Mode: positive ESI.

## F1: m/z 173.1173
moz=83.082, int=83 | moz=93.070, int=56, annotation=C7H9+ (C2H8O3 lost) | moz=95.084, int=84 | moz=109.102, int=876, annotation=C8H13+ (CH2O2 + H2O lost) | moz=110.104, int=110 | moz=119.083, int=61 | moz=137.097, int=104, annotation=C9H13O+ (2 H2O lost) | moz=155.107, int=999, annotation=C9H15O2+ (H2O lost) | moz=156.109, int=99 | moz=173.118, int=928, annotation=precursor.
Identity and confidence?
Likely formula C9H16O3 ([M+H]+, ion C9H17O3+). A better scan would help confirm this. It comes off at 269 s.
Structure candidates for C9H16O3 [M+H]+, most likely first: 0.09 5-(1-hydroxyethyl)-3-propyloxolan-2-one, CCCC1CC(C(C)O)OC1=O; 0.08 8-oxo-nonanoic acid, CC(=O)CCCCCCC(=O)O; 0.07 5-(2-hydroxyethyl)-3,3,5-trimethyloxolan-2-one, CC1(CCO)CC(C)(C)C(=O)O1; 0.76 something else

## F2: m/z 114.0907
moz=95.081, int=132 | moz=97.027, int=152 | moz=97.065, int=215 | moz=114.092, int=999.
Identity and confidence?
Best ion formula, uncertain: C6H12NO+. A better scan would help confirm this. It comes off at 261 s.

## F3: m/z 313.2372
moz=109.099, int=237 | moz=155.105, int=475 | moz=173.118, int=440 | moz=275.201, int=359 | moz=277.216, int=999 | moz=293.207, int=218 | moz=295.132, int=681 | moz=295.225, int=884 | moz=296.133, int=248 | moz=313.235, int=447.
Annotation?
Composition C18H33O4+; not identified further. It comes off at 272 s.

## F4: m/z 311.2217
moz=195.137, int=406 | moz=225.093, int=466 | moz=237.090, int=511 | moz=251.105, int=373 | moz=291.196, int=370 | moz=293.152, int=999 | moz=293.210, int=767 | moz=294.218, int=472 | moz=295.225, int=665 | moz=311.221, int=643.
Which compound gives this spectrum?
Likely formula C18H30O4 ([M+H]+, ion C18H31O4+). It comes off at 279 s.

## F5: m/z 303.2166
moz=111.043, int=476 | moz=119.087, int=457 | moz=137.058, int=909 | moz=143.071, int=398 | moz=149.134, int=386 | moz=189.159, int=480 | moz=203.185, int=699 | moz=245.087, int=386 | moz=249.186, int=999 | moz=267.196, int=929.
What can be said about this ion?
Best ion formula, uncertain: C16H31O5+. This ion alone may not settle the call. It comes off at 261 s.

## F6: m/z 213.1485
moz=93.068, int=291 | moz=95.085, int=328, annotation=C7H11+ (C5H10O3 lost) | moz=121.102, int=212, annotation=C9H13+ (C3H8O3 lost) | moz=135.116, int=330, annotation=C10H15+ (C2H6O3 lost) | moz=149.131, int=727 | moz=159.116, int=351, annotation=C12H15+ (3 H2O lost) | moz=177.127, int=325, annotation=C12H17O+ (2 H2O lost) | moz=195.138, int=999, annotation=C12H19O2+ (H2O lost) | moz=196.140, int=242 | moz=213.149, int=303, annotation=precursor.
Which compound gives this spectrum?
Likely formula C12H20O3 ([M+H]+, ion C12H21O3+). It comes off at 268 s.
Structure candidates, most likely first: 0.17 Dodecanedioic acid, O=C(O)CCCCCCCCCCC(=O)O as [M+H-H2O]+; 0.05 oxacyclotridecane-2,9-dione, O=C1CCCCCCC(=O)OCCCC1 as [M+H]+; 0.78 something else

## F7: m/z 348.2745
moz=109.101, int=217, annotation=C8H13+ | moz=125.097, int=182 | moz=155.106, int=776, annotation=C9H15O2+ (C9H23NO3 lost) | moz=171.103, int=192 | moz=173.118, int=999, annotation=C9H17O3+ (C9H21NO2 lost) | moz=189.113, int=376, annotation=C9H17O4+ (C9H21NO lost) | moz=195.140, int=219 | moz=211.062, int=212 | moz=277.217, int=409, annotation=C18H29O2+ (H9NO3 lost) | moz=295.226, int=588, annotation=C18H31O3+ (2 H2O + NH3 lost).
Identity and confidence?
Likely formula C18H34O5 ([M+NH4]+, ion C18H38NO5+). It comes off at 270 s.

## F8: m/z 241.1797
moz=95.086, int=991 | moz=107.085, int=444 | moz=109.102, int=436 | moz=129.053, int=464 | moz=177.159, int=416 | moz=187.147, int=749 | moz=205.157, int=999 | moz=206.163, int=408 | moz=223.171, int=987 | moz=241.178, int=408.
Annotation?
Composition C14H25O3+; not identified further. Much of the strong signal is not assigned to this ion. It comes off at 260 s.

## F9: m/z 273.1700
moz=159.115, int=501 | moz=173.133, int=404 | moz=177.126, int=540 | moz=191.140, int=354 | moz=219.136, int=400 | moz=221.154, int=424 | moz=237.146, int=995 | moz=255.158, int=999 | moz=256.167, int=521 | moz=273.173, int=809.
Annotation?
Neutral losses: H2O to 255.158. Formula: undetermined. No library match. It comes off at 261 s.

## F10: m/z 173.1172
moz=93.069, int=96, annotation=C7H9+ (C2H8O3 lost) | moz=109.100, int=432, annotation=C8H13+ (CH2O2 + H2O lost) | moz=114.087, int=100 | moz=132.006, int=116 | moz=155.001, int=105 | moz=155.107, int=999, annotation=C9H15O2+ (H2O lost) | moz=156.108, int=151 | moz=157.119, int=113 | moz=171.075, int=102 | moz=173.117, int=683, annotation=precursor.
What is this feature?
Likely formula C9H16O3 ([M+H]+, ion C9H17O3+). It comes off at 272 s.
Structure candidates for C9H16O3 [M+H]+, most likely first: 0.07 FA 9:1+1O, O=CCCCCCCCC(=O)O; 0.04 5-hydroxy-3,4,6-trimethyloxepan-2-one, CC1COC(=O)C(C)C(C)C1O; 0.89 something else

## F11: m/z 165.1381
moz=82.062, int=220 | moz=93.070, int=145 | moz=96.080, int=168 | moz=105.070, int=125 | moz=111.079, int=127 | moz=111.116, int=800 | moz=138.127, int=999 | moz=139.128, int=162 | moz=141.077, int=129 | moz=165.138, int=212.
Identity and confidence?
Composition C10H17N2+; not identified further. A better scan would help confirm this. It comes off at 275 s.

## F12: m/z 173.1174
moz=83.085, int=73, annotation=C6H11+ (C3H6O3 lost) | moz=95.084, int=85 | moz=109.100, int=799, annotation=C8H13+ (CH2O2 + H2O lost) | moz=110.104, int=173 | moz=114.091, int=80 | moz=119.084, int=71 | moz=137.097, int=137, annotation=C9H13O+ (2 H2O lost) | moz=155.107, int=999, annotation=C9H15O2+ (H2O lost) | moz=156.112, int=113 | moz=173.117, int=912, annotation=precursor.
Best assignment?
Likely formula C9H16O3 ([M+H]+, ion C9H17O3+). A better scan would help confirm this. It comes off at 270 s.

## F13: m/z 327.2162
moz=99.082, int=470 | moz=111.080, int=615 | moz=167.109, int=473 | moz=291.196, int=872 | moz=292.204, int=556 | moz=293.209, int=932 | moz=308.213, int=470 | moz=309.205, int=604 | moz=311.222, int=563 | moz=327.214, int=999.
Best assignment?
Best ion formula, uncertain: C18H31O5+. Much of the strong signal is not assigned to this ion. It comes off at 274 s.

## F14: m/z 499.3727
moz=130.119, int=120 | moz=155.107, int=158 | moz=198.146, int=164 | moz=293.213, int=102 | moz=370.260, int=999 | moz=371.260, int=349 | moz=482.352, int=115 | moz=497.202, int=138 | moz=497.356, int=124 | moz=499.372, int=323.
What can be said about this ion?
Formula: undetermined. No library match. It comes off at 278 s.

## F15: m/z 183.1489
moz=100.080, int=86 | moz=138.128, int=127, annotation=C9H16N+ (CH3NO lost) | moz=156.139, int=999, annotation=C9H18NO+ (HCN lost) | moz=157.140, int=282 | moz=165.091, int=151 | moz=166.137, int=79 | moz=170.060, int=91 | moz=171.083, int=77 | moz=173.117, int=90 | moz=183.148, int=681, annotation=precursor.
Annotation?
Likely formula C10H18N2O ([M+H]+, ion C10H19N2O+). It comes off at 270 s.

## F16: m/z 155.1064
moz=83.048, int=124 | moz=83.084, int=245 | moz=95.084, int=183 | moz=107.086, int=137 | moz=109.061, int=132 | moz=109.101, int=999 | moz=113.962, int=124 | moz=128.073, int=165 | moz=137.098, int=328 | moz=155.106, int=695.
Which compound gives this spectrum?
Composition C9H15O2+; not identified further. It comes off at 272 s.

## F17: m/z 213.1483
moz=93.068, int=479 | moz=95.084, int=347 | moz=107.084, int=353 | moz=133.100, int=275 | moz=135.116, int=591, annotation=C10H15+ (C2H6O3 lost) | moz=149.132, int=936, annotation=C11H17+ (CH2O2 + H2O lost) | moz=159.117, int=412, annotation=C12H15+ (3 H2O lost) | moz=177.126, int=295 | moz=195.138, int=999, annotation=C12H19O2+ (H2O lost) | moz=213.148, int=377, annotation=precursor.
Identity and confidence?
Likely formula C12H20O3 ([M+H]+, ion C12H21O3+). It comes off at 267 s.
Structure candidates, most likely first: 0.17 Dodecanedioic acid, O=C(O)CCCCCCCCCCC(=O)O as [M+H-H2O]+; 0.05 oxacyclotridecane-2,9-dione, O=C1CCCCCCC(=O)OCCCC1 as [M+H]+; 0.78 something else

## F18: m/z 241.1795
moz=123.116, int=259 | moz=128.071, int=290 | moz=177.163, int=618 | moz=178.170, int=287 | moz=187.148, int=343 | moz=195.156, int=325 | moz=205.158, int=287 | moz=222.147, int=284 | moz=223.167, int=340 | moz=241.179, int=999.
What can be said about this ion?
Best ion formula, uncertain: C14H25O3+. Much of the strong signal is not assigned to this ion. It comes off at 271 s.

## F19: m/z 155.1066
moz=81.067, int=92 | moz=83.083, int=210 | moz=95.084, int=90 | moz=99.074, int=75 | moz=109.101, int=999, annotation=C8H13+ (CH2O2 lost) | moz=110.103, int=103 | moz=119.085, int=78, annotation=C9H11+ (2 H2O lost) | moz=137.066, int=90 | moz=137.093, int=109 | moz=155.105, int=341, annotation=precursor.
Best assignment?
Likely formula C9H14O2 ([M+H]+, ion C9H15O2+). It comes off at 269 s.

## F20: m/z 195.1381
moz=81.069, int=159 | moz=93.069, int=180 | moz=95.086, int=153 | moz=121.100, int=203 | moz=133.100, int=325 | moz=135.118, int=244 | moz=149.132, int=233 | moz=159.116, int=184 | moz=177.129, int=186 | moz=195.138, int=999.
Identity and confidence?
Composition C12H19O2+; not identified further. It comes off at 268 s.

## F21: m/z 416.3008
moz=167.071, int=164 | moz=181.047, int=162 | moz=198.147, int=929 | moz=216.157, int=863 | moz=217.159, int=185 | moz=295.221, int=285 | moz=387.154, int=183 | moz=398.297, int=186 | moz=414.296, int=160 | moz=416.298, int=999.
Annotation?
Best ion formula, uncertain: C22H42NO6+. This spectrum alone may not be enough to confirm it. It comes off at 262 s.

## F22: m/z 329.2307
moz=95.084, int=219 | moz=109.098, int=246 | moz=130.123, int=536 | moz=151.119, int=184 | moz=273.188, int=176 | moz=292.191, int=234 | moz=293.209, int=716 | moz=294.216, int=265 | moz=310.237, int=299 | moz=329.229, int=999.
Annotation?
Neutral losses: 2 H2O to 293.209. By mass alone: 130.123 C7H16NO+. Formula: undetermined. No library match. It comes off at 272 s.

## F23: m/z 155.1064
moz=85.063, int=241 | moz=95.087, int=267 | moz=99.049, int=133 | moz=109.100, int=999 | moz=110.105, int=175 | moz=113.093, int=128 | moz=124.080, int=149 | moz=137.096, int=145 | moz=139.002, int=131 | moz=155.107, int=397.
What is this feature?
Composition C9H15O2+; not identified further. A better scan would help confirm this. It comes off at 274 s.

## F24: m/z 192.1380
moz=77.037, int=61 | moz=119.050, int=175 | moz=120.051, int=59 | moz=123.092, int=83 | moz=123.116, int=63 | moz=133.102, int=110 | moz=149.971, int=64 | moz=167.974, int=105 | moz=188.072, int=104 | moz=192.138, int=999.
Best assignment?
Best ion formula, uncertain: C12H18NO+. It comes off at 275 s.

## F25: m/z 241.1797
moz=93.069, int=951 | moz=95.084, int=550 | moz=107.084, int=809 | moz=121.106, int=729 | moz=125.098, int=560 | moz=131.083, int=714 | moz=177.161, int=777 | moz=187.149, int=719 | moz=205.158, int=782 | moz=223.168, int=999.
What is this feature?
Composition C14H25O3+; not identified further. Much of the strong signal is not assigned to this ion. It comes off at 262 s.

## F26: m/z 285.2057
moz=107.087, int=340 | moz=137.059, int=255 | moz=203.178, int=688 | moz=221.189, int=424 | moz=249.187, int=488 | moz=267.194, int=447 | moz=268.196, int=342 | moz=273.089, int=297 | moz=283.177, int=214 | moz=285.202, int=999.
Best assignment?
Neutral losses: H2O to 267.194, CH2O2 + H2O to 221.189. Formula: undetermined. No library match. It comes off at 260 s.

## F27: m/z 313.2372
moz=109.101, int=216, annotation=C8H13+ | moz=121.100, int=178, annotation=C9H13+ (C9H20O4 lost) | moz=139.111, int=280, annotation=C9H15O+ (C9H18O3 lost) | moz=155.106, int=338, annotation=C9H15O2+ (C9H18O2 lost) | moz=195.136, int=142 | moz=277.215, int=997, annotation=C18H29O2+ (2 H2O lost) | moz=278.220, int=267 | moz=295.130, int=359 | moz=295.225, int=999, annotation=C18H31O3+ (H2O lost) | moz=296.229, int=243.
What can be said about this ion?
Likely formula C18H32O4 ([M+H]+, ion C18H33O4+). It comes off at 266 s.

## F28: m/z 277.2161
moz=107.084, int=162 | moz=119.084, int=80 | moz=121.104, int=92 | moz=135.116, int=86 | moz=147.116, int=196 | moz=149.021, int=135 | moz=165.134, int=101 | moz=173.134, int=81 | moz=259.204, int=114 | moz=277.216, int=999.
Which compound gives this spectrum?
Best ion formula, uncertain: C18H29O2+. A better scan would help confirm this. It comes off at 270 s.

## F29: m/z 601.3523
moz=107.049, int=620, annotation=C7H7O+ | moz=108.052, int=35 | moz=133.065, int=64, annotation=C9H9O+ | moz=134.063, int=29 | moz=147.079, int=23 | moz=175.114, int=29 | moz=189.127, int=210, annotation=C13H17O+ | moz=283.169, int=999, annotation=C19H23O2+ | moz=284.173, int=222 | moz=285.173, int=52.
Identity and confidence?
Best ion formula, uncertain: C38H49O6+. It comes off at 279 s.

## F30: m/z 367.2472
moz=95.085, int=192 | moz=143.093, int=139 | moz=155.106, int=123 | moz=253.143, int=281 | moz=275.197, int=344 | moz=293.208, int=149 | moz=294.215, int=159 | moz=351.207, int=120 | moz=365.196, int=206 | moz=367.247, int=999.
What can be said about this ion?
By mass alone: 95.085 C7H11+. Formula: undetermined. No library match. It comes off at 275 s.

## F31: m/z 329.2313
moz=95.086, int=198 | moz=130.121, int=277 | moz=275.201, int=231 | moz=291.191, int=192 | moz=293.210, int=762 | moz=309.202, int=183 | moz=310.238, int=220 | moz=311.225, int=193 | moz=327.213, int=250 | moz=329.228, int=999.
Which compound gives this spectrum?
Neutral losses: 2 H2O to 293.210, 3 H2O to 275.201. By mass alone: 95.086 C7H11+. Formula: undetermined. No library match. It comes off at 271 s.

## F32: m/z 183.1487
moz=101.061, int=59 | moz=111.116, int=95, annotation=C8H15+ (C2H4N2O lost) | moz=138.128, int=106, annotation=C9H16N+ (CH3NO lost) | moz=155.070, int=59 | moz=156.138, int=999, annotation=C9H18NO+ (HCN lost) | moz=157.140, int=154 | moz=161.079, int=67 | moz=165.095, int=75 | moz=165.137, int=107 | moz=183.148, int=707, annotation=precursor.
What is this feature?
Likely formula C10H18N2O ([M+H]+, ion C10H19N2O+). A better scan would help confirm this. It comes off at 273 s.

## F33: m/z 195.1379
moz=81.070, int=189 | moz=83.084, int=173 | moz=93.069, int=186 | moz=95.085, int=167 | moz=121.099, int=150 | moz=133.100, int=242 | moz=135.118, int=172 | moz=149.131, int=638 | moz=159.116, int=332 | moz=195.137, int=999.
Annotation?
Composition C12H19O2+; not identified further. A better scan would help confirm this. It comes off at 265 s.

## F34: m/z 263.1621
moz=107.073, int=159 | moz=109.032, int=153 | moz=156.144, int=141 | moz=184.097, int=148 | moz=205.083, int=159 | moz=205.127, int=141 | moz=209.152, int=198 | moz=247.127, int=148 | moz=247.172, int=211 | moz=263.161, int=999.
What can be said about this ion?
Composition C14H24NaO3+; not identified further. This ion alone may not settle the call. Much of the strong signal is not assigned to this ion. It comes off at 261 s.

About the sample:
Listed for the study as a whole: Homo sapiens, environmental samples
Instrument: maXis
Preparation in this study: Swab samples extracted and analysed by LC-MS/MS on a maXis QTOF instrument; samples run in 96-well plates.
Sample: material: house floor surface
Data set: Amazon skin and environmental samples
Accession: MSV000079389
